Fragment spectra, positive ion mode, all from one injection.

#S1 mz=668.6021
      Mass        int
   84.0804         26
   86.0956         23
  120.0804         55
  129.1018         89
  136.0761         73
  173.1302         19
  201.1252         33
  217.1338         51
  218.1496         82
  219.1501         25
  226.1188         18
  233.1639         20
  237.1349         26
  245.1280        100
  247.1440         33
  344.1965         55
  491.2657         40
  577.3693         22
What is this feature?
By mass alone: 86.0956 C5H12N+, 84.0804 C5H10N+. Commonly read as 86.0956 (leucine or isoleucine immonium), 84.0804 (lysine or pipecolate immonium), though other structures fit. It comes off at 369 s.

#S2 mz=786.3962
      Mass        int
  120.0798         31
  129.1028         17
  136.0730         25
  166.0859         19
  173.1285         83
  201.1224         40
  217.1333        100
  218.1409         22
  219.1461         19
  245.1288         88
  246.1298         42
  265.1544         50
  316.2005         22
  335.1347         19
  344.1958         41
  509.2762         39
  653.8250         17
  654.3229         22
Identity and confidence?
Not annotated. It comes off at 369 s.

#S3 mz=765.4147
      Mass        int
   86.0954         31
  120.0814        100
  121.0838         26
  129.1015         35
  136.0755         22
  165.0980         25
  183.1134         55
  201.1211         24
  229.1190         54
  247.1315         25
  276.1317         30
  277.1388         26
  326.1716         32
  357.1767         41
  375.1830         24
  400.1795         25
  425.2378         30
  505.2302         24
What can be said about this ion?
By mass alone: 86.0954 C5H12N+. Commonly read as 86.0954 (leucine or isoleucine immonium), though other structures fit. It comes off at 371 s.

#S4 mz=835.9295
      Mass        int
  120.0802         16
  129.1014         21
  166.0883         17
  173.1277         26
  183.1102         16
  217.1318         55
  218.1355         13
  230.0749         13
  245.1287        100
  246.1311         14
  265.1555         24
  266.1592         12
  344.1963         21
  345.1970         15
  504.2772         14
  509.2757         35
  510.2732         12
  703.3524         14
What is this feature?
Not annotated. It comes off at 371 s.

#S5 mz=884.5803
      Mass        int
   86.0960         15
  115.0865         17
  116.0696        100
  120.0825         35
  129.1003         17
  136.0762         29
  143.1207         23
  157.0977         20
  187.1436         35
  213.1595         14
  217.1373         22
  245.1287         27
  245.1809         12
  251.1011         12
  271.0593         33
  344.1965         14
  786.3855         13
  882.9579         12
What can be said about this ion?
By mass alone: 136.0762 C8H10NO+, 116.0696 C5H10NO2+, 115.0865 C5H11N2O+, 86.0960 C5H12N+. Commonly read as 136.0762 (tyrosine immonium), 86.0960 (leucine or isoleucine immonium), though other structures fit. It comes off at 371 s.

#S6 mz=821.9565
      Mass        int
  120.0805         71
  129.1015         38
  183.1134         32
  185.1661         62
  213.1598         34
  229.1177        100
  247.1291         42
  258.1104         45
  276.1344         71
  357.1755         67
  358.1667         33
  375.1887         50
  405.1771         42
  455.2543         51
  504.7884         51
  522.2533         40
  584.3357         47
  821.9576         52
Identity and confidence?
No annotation. It comes off at 373 s.

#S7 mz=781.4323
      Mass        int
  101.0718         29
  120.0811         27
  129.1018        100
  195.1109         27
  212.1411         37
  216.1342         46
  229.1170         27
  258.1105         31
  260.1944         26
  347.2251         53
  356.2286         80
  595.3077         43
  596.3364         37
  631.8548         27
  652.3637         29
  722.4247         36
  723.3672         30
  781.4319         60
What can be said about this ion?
By mass alone: 101.0718 C4H9N2O+. It comes off at 374 s.

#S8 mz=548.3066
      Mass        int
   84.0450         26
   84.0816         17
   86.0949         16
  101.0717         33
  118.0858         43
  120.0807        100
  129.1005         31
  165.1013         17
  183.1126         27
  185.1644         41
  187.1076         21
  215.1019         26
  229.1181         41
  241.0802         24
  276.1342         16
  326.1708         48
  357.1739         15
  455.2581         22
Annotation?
By mass alone: 118.0858 C5H12NO2+, 101.0717 C4H9N2O+, 84.0816 C5H10N+, 84.0450 C4H6NO+. Commonly read as 84.0816 (lysine or pipecolate immonium), 84.0450 (glutamate or glutamine fragment), though other structures fit. It comes off at 375 s.

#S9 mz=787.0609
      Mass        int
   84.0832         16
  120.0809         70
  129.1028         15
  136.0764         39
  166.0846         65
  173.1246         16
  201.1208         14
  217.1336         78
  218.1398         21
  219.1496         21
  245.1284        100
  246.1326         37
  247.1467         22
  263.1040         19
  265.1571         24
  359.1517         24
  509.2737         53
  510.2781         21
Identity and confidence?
By mass alone: 136.0764 C8H10NO+. Commonly read as 136.0764 (tyrosine immonium), though other structures fit. It comes off at 378 s.

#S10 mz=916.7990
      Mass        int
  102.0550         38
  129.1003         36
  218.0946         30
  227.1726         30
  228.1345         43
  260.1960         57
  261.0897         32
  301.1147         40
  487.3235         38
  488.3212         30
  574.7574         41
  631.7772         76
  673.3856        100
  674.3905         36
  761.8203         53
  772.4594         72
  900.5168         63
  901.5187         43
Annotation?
By mass alone: 102.0550 C4H8NO2+. It comes off at 380 s.

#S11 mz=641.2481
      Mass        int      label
   84.0829         19
   91.0528         14
  133.0314         16
  167.0903         13 C6H15O5+
  177.0511         27 C5H9N2O5+
  201.0538         22 C12H9O3+
  265.0998         20  C21H13+
  293.0812         31 C18H13O4+
  307.0967         23 C19H15O4+
  308.1020         15 C14H16N2O6+•
  325.1058        100 C19H17O5+
  326.1084         19
  327.1267         13 C22H17NO2+•
  351.0850         75 C20H15O6+
  352.0892         28
  462.1907         26 C27H28NO6+
  486.1553         14 C28H24NO7+
  488.1665         15
Best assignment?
C36H37N2O9+; most likely C36H36N2O9 as [M+H]+. No structure assigned. Estimated probability 0.88. It comes off at 381 s.
Chance of each structure for C36H36N2O9 [M+H]+: COc1cc(C2Oc3c(OC)cc(C=CC(=O)NCCc4ccc(O)cc4)cc3C2C(=O)NCC(O)c2ccc(O)cc2)ccc1O (in silico) 0.08 | COc1cc(C2Oc3c(OC)cc(C=CC(=O)NCC(O)c4ccc(O)cc4)cc3C2C(=O)NCCc2ccc(O)cc2)ccc1O (in silico) 0.06 | COc1cc(C2Oc3c(OC)cc(C=CC(=O)NCCc4ccc(O)cc4)cc3C2C(=O)NCCc2ccc(O)c(O)c2)ccc1O (in silico) 0.03 | other 0.83

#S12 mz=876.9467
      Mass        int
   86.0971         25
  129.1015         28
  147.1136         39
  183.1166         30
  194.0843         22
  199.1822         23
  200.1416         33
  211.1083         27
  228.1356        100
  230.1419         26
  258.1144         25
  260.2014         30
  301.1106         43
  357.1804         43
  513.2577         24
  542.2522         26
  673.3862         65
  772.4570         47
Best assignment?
By mass alone: 86.0971 C5H12N+. Commonly read as 86.0971 (leucine or isoleucine immonium), though other structures fit. It comes off at 385 s.

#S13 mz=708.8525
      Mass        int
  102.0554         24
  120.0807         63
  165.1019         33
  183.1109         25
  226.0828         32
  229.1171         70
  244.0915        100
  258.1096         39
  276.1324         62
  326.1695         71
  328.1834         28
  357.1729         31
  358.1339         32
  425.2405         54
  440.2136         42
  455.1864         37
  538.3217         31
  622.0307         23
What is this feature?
By mass alone: 102.0554 C4H8NO2+. It comes off at 386 s.

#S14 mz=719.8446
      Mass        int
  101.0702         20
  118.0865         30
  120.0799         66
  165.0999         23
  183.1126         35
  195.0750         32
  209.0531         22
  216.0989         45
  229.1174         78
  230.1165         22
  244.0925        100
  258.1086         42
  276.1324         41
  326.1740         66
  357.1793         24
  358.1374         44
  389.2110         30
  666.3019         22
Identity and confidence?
By mass alone: 118.0865 C5H12NO2+, 101.0702 C4H9N2O+. It comes off at 388 s.

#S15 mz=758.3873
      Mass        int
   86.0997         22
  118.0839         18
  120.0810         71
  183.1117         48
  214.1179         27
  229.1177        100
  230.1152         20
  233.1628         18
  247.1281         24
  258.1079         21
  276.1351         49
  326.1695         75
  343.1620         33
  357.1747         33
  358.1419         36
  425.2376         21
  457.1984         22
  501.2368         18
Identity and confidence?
No confident match or formula. It comes off at 389 s.

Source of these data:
Organism: Solanum tuberosum
MS platform: maXis Impact
Material: potato tuber
Strain: Mountain Rose
Flesh color: Red
Method: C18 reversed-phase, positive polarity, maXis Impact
Treatment: Steamed
Project: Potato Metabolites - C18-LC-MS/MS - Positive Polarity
